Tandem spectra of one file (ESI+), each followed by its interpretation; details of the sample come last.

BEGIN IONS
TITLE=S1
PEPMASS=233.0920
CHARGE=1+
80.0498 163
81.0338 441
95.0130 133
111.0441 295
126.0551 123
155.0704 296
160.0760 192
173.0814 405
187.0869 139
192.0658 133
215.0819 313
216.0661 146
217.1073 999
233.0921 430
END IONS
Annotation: Ion formula C12H13N2O3+; adduct and structure open. Confidence 0.97. tR 8 s.
Peak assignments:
- 80.0498: C5H6N+
- 81.0338: C5H5O+
- 95.0130: C5H3O2+
- 111.0441: C6H7O2+
- 126.0551: C6H8NO2+
- 155.0704: C8H11O3+ (loss of C4H2N2)
- 160.0760: C10H10NO+ (loss of C2H3NO2)
- 187.0869: C11H11N2O+ (loss of CH2O2)
- 192.0658: C10H10NO3+ (loss of C2H3N)
- 215.0819: C12H11N2O2+ (loss of H2O)
- 216.0661: C12H10NO3+ (loss of NH3)
- 233.0921: C12H13N2O3+ precursor

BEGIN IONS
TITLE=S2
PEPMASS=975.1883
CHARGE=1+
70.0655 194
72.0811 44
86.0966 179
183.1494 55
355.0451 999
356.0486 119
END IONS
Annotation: Low-mass fragments fit 86.0966 C5H12N+, 70.0655 C4H8N+. Commonly read as 86.0966 (leucine or isoleucine immonium), 70.0655 (proline immonium), though other structures fit. tR 192 s.

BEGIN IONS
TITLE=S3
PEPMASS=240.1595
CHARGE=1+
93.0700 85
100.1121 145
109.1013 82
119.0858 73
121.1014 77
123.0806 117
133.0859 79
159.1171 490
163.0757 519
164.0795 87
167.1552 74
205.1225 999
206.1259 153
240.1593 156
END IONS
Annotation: Likely 2-Hydroxyibuprofen, CC(C(=O)O)c1ccc(CC(C)(C)O)cc1 (C13H18O3, [M+NH4]+). Confidence 0.76. tR 193 s.
Peak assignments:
- 93.0700: C7H9+
- 109.1013: C8H13+
- 119.0858: C9H11+
- 121.1014: C9H13+
- 123.0806: C8H11O+
- 159.1171: C12H15+ (loss of CH7NO3)
- 163.0757: C10H11O2+ (loss of C3H11NO)
- 205.1225: C13H17O2+ (loss of H2O + NH3)
- 240.1593: C13H22NO3+ precursor
Structure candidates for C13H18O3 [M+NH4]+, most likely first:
- 2-Hydroxyibuprofen, CC(C(=O)O)c1ccc(CC(C)(C)O)cc1, p=76%
- none of these, p=24%

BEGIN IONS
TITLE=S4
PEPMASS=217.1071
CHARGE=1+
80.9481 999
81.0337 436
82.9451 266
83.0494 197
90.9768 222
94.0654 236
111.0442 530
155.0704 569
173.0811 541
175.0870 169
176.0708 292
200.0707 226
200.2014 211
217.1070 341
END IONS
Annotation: Ion formula probably C10H17O5+. This scan alone may not settle the call. Some main peaks are unassigned, so the spectrum may be mixed. tR 194 s.

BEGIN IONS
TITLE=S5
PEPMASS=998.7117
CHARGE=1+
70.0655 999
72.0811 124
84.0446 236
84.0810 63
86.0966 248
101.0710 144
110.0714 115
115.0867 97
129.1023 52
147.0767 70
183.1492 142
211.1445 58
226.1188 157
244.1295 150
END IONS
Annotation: Low-mass fragments fit 147.0767 C5H11N2O3+, 129.1023 C6H13N2O+, 115.0867 C5H11N2O+, 110.0714 C5H8N3+, 101.0710 C4H9N2O+, 86.0966 C5H12N+, 84.0810 C5H10N+, 84.0446 C4H6NO+, 72.0811 C4H10N+, 70.0655 C4H8N+. Commonly read as 86.0966 (leucine or isoleucine immonium), 84.0446 (glutamate or glutamine fragment), 70.0655 (proline immonium), though other structures fit. tR 226 s.

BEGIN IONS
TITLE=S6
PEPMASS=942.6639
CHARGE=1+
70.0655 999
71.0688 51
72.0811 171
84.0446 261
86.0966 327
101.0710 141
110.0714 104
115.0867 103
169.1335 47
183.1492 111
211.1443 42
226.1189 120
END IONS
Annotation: Low-mass fragments fit 115.0867 C5H11N2O+, 110.0714 C5H8N3+, 101.0710 C4H9N2O+, 86.0966 C5H12N+, 84.0446 C4H6NO+, 72.0811 C4H10N+, 70.0655 C4H8N+. Commonly read as 86.0966 (leucine or isoleucine immonium), 84.0446 (glutamate or glutamine fragment), 70.0655 (proline immonium), though other structures fit. tR 227 s.

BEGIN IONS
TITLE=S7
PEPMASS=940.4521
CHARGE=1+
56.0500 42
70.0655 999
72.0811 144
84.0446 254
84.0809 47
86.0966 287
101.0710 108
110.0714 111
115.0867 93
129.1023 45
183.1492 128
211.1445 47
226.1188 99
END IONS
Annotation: Low-mass fragments fit 115.0867 C5H11N2O+, 110.0714 C5H8N3+, 101.0710 C4H9N2O+, 86.0966 C5H12N+, 84.0446 C4H6NO+, 72.0811 C4H10N+, 70.0655 C4H8N+. Commonly read as 86.0966 (leucine or isoleucine immonium), 84.0446 (glutamate or glutamine fragment), 70.0655 (proline immonium), though other structures fit. tR 230 s.

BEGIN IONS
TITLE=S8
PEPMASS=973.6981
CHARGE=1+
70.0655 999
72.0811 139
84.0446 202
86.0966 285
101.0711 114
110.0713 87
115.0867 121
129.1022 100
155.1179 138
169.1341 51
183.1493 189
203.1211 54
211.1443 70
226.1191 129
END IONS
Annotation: Low-mass fragments fit 169.1341 C9H17N2O+, 155.1179 C8H15N2O+, 129.1022 C6H13N2O+, 115.0867 C5H11N2O+, 110.0713 C5H8N3+, 101.0711 C4H9N2O+, 86.0966 C5H12N+, 84.0446 C4H6NO+, 72.0811 C4H10N+, 70.0655 C4H8N+. Commonly read as 86.0966 (leucine or isoleucine immonium), 84.0446 (glutamate or glutamine fragment), 70.0655 (proline immonium), though other structures fit. tR 237 s.

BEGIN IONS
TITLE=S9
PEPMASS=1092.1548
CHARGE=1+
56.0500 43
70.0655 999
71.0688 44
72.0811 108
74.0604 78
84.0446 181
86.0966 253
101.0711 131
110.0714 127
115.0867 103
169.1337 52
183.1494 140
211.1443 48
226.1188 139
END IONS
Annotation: Low-mass fragments fit 169.1337 C9H17N2O+, 115.0867 C5H11N2O+, 110.0714 C5H8N3+, 101.0711 C4H9N2O+, 86.0966 C5H12N+, 84.0446 C4H6NO+, 74.0604 C3H8NO+, 72.0811 C4H10N+, 70.0655 C4H8N+. Commonly read as 86.0966 (leucine or isoleucine immonium), 84.0446 (glutamate or glutamine fragment), 70.0655 (proline immonium), though other structures fit. tR 237 s.

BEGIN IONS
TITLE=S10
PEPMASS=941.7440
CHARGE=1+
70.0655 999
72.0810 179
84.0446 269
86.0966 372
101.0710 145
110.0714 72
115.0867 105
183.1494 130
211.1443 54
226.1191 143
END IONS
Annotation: Low-mass fragments fit 115.0867 C5H11N2O+, 110.0714 C5H8N3+, 101.0710 C4H9N2O+, 86.0966 C5H12N+, 84.0446 C4H6NO+, 72.0810 C4H10N+, 70.0655 C4H8N+. Commonly read as 86.0966 (leucine or isoleucine immonium), 84.0446 (glutamate or glutamine fragment), 70.0655 (proline immonium), though other structures fit. tR 243 s.

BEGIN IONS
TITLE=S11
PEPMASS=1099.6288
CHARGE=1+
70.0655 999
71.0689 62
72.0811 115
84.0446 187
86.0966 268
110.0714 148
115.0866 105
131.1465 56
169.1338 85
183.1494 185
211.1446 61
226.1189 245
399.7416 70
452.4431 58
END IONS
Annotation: Low-mass fragments fit 169.1338 C9H17N2O+, 115.0866 C5H11N2O+, 110.0714 C5H8N3+, 86.0966 C5H12N+, 84.0446 C4H6NO+, 72.0811 C4H10N+, 70.0655 C4H8N+. Commonly read as 86.0966 (leucine or isoleucine immonium), 84.0446 (glutamate or glutamine fragment), 70.0655 (proline immonium), though other structures fit. tR 243 s.

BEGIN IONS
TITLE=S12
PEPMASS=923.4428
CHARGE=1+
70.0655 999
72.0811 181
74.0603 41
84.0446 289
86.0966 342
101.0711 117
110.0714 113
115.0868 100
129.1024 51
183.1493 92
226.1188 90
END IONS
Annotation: Low-mass fragments fit 129.1024 C6H13N2O+, 115.0868 C5H11N2O+, 110.0714 C5H8N3+, 101.0711 C4H9N2O+, 86.0966 C5H12N+, 84.0446 C4H6NO+, 72.0811 C4H10N+, 70.0655 C4H8N+. Commonly read as 86.0966 (leucine or isoleucine immonium), 84.0446 (glutamate or glutamine fragment), 70.0655 (proline immonium), though other structures fit. tR 247 s.

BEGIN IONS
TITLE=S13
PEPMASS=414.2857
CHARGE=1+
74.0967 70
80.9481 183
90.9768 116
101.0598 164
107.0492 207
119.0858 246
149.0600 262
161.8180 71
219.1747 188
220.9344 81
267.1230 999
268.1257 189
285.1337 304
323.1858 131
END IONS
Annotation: Ion formula C22H40NO6+; adduct and structure open. Some main peaks are unassigned, so the spectrum may be mixed. tR 264 s.

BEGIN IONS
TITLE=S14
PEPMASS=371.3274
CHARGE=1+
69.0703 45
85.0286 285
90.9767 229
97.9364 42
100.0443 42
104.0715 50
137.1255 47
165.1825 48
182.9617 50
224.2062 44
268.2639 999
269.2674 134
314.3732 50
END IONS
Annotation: Ion formula C21H43N2O3+; adduct and structure open. This scan alone may not settle the call. Confidence 0.97. tR 271 s.
Peak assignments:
- 69.0703: C5H9+
- 85.0286: C4H5O2+
- 104.0715: C4H10NO2+
- 268.2639: C17H34NO+

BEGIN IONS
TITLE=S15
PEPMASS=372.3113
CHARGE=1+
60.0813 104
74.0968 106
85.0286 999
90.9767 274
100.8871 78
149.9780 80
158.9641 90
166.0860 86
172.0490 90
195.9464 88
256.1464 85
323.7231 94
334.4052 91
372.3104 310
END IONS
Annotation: Ion formula probably C21H42NO4+. Confidence 0.82. tR 288 s.
Peak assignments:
- 60.0813: C3H10N+
- 74.0968: C4H12N+
- 85.0286: C4H5O2+
- 166.0860: C9H12NO2+
- 372.3104: C21H42NO4+ precursor

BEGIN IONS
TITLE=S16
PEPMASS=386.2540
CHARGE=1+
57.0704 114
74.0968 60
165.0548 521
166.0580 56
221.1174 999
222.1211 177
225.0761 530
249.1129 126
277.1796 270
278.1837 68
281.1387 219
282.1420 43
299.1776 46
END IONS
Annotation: Low-mass fragments fit 74.0968 C4H12N+, 57.0704 C4H9+. tR 305 s.

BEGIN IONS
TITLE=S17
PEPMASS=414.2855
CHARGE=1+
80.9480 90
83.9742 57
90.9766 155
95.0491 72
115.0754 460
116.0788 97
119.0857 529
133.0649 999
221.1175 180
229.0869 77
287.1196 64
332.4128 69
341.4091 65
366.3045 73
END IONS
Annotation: Ion formula probably C22H40NO6+. Confidence 0.55. tR 306 s.
Peak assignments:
- 95.0491: C6H7O+
- 115.0754: C6H11O2+
- 119.0857: C9H11+
- 133.0649: C9H9O+
- 221.1175: C13H17O3+

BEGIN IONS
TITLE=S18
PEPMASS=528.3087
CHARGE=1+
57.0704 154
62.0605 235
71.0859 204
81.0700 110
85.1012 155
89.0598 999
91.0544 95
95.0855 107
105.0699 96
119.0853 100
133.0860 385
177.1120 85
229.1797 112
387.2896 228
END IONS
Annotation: Probably LPE 22:5, C27H46NO7P, as [M+H]+. Confidence 0.75. tR 308 s.
Peak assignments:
- 57.0704: C4H9+
- 62.0605: C2H8NO+
- 71.0859: C5H11+
- 81.0700: C6H9+
- 85.1012: C6H13+
- 91.0544: C7H7+
- 95.0855: C7H11+
- 105.0699: C8H9+
- 119.0853: C9H11+
- 229.1797: C13H25O3+
- 387.2896: C25H39O3+

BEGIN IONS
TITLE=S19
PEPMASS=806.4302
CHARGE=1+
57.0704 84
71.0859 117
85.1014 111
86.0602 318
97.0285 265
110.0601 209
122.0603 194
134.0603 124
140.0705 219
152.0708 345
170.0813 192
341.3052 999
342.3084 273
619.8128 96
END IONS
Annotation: Low-mass fragments fit 170.0813 C8H12NO3+, 152.0708 C8H10NO2+, 140.0705 C7H10NO2+, 122.0603 C7H8NO+, 110.0601 C6H8NO+, 97.0285 C5H5O2+, 86.0602 C4H8NO+, 85.1014 C6H13+, 71.0859 C5H11+, 57.0704 C4H9+. tR 308 s.

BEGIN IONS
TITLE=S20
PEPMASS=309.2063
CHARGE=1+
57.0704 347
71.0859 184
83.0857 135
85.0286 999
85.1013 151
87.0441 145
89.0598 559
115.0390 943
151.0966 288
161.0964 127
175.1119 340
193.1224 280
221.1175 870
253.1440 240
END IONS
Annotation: Likely formula C18H28O4 ([M+H]+, ion C18H29O4+). Confidence 0.82. tR 314 s.
Peak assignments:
- 57.0704: C4H9+
- 71.0859: C5H11+
- 83.0857: C6H11+
- 85.0286: C4H5O2+
- 85.1013: C6H13+
- 87.0441: C4H7O2+
- 115.0390: C5H7O3+
- 151.0966: C6H15O4+
- 161.0964: C11H13O+
- 175.1119: C12H15O+
- 193.1224: C12H17O2+
- 221.1175: C13H17O3+ (loss of C5H12O)
- 253.1440: C14H21O4+ (loss of C4H8)

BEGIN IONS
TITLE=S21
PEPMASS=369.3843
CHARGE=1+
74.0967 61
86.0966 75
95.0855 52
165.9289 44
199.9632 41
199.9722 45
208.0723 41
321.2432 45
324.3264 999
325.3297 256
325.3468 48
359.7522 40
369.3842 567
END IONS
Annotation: Tentatively Stearamidopropyl dimethylamine, CCCCCCCCCCCCCCCCCC(=O)NCCCN(C)C or a related isomer (C23H48N2O, [M+H]+). Confidence 0.66. tR 329 s.
Peak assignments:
- 74.0967: C4H12N+
- 86.0966: C5H12N+
- 95.0855: C7H11+
- 324.3264: C21H42NO+ (loss of C2H7N)
- 325.3468: C22H45O+ (loss of CH4N2)
- 369.3842: C23H49N2O+ precursor
Structure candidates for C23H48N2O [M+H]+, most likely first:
- Stearamidopropyl dimethylamine, CCCCCCCCCCCCCCCCCC(=O)NCCCN(C)C, p=66%
- N-[3-(dimethylamino)propyl]-16-methylheptadecanamide, CC(C)CCCCCCCCCCCCCCC(=O)NCCCN(C)C, p=5%
- none of these, p=29%

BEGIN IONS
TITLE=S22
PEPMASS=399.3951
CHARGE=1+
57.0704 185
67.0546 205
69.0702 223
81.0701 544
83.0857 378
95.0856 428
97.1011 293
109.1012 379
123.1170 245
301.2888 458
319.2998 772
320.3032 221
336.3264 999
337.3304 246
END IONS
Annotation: Low-mass fragments fit 123.1170 C9H15+, 109.1012 C8H13+, 97.1011 C7H13+, 95.0856 C7H11+, 83.0857 C6H11+, 81.0701 C6H9+, 69.0702 C5H9+, 67.0546 C5H7+, 57.0704 C4H9+. Candidate ion formulas, none certain: C24H51N2O2+ (score 0.32, explains 73%). tR 358 s.

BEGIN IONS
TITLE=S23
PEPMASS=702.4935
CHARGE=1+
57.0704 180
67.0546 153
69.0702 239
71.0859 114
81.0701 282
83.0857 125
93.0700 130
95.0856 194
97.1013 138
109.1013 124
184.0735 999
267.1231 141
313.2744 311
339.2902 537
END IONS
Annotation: Low-mass fragments fit 109.1013 C8H13+, 97.1013 C7H13+, 95.0856 C7H11+, 93.0700 C7H9+, 83.0857 C6H11+, 81.0701 C6H9+, 71.0859 C5H11+, 69.0702 C5H9+, 67.0546 C5H7+, 57.0704 C4H9+. Candidate ion formulas, none certain: C41H68NO8+ (score 0.39, explains 96%). tR 386 s.

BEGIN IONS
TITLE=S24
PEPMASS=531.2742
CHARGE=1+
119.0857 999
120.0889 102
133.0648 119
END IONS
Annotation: Candidate ion formulas, none certain: C33H39O6+ (score 0.54, explains 56%); C25H43N2O8S+ (score 0.10, explains 61%). The first would be C33H38O6 as [M+H]+. Under C33H39O6+: fragments: 133.0648 C9H9O+, 119.0857 C9H11+. tR 388 s.

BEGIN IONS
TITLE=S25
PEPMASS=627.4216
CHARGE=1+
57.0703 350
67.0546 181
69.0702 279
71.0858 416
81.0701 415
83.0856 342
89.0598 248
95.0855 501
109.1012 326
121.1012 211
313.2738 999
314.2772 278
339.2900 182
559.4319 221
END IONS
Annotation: Candidate ion formulas, none certain: C33H59N2O9+ (score 0.56, explains 91%). Under C33H59N2O9+: assigned ions: 339.2900 C21H39O3+, 313.2738 C19H37O3+, 121.1012 C9H13+, 109.1012 C8H13+, 95.0855 C7H11+, 83.0856 C6H11+, 81.0701 C6H9+, 71.0858 C5H11+, 69.0702 C5H9+, 67.0546 C5H7+, 57.0703 C4H9+. tR 389 s.

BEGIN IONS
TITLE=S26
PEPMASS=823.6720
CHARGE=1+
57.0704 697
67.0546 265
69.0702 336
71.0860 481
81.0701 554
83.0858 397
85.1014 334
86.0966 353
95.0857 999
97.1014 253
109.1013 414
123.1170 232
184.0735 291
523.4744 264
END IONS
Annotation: Low-mass fragments fit 123.1170 C9H15+, 109.1013 C8H13+, 97.1014 C7H13+, 95.0857 C7H11+, 86.0966 C5H12N+, 85.1014 C6H13+, 83.0858 C6H11+, 81.0701 C6H9+, 71.0860 C5H11+, 69.0702 C5H9+, 67.0546 C5H7+. tR 411 s.

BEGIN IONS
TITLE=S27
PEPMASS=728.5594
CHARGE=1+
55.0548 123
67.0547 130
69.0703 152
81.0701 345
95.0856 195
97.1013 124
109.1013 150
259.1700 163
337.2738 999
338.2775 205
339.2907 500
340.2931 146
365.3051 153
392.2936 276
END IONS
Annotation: Likely formula C41H78NO7P ([M+H]+, ion C41H79NO7P+). Class: Glycerophospholipids. Confidence 0.95. tR 414 s.
Peak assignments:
- 55.0548: C4H7+
- 67.0547: C5H7+
- 69.0703: C5H9+
- 81.0701: C6H9+
- 95.0856: C7H11+
- 97.1013: C7H13+
- 109.1013: C8H13+
- 259.1700: C17H23O2+
- 337.2738: C21H37O3+
- 339.2907: C21H39O3+
- 365.3051: C23H41O3+
- 392.2936: C20H43NO4P+

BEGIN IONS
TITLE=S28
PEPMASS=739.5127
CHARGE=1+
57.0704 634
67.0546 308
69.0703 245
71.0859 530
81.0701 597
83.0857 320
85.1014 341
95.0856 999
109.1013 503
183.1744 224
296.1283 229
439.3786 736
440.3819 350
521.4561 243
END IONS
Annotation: Low-mass fragments fit 109.1013 C8H13+, 95.0856 C7H11+, 85.1014 C6H13+, 83.0857 C6H11+, 81.0701 C6H9+, 71.0859 C5H11+, 69.0703 C5H9+, 67.0546 C5H7+. tR 435 s.

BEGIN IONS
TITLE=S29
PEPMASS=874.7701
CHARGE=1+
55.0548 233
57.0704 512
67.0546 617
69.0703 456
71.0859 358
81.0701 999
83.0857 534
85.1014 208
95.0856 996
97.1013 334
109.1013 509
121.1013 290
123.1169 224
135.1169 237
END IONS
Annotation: Low-mass fragments fit 135.1169 C10H15+, 123.1169 C9H15+, 121.1013 C9H13+, 109.1013 C8H13+, 97.1013 C7H13+, 95.0856 C7H11+, 85.1014 C6H13+, 83.0857 C6H11+, 81.0701 C6H9+, 71.0859 C5H11+, 69.0703 C5H9+, 67.0546 C5H7+, 57.0704 C4H9+. tR 462 s.

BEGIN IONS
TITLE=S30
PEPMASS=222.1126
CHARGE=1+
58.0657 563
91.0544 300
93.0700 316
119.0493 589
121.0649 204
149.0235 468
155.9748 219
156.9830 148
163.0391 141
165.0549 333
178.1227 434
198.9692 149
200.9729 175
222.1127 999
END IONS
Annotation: Likely formula C12H15NO3 ([M+H]+, ion C12H16NO3+). Confidence 0.89. tR 592 s.
Peak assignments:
- 58.0657: C3H8N+
- 91.0544: C7H7+
- 93.0700: C7H9+
- 119.0493: C8H7O+
- 121.0649: C8H9O+
- 149.0235: C8H5O3+ (loss of C4H11N)
- 163.0391: C9H7O3+ (loss of C3H9N)
- 165.0549: C9H9O3+ (loss of C3H7N)
- 178.1227: C11H16NO+ (loss of CO2)
- 222.1127: C12H16NO3+ precursor

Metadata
Organism or sample type: Homo sapiens
Mass spectrometer: Q Exactive
Study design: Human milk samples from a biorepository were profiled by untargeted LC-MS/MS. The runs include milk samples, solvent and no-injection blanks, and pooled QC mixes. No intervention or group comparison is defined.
Sample: material: human milk
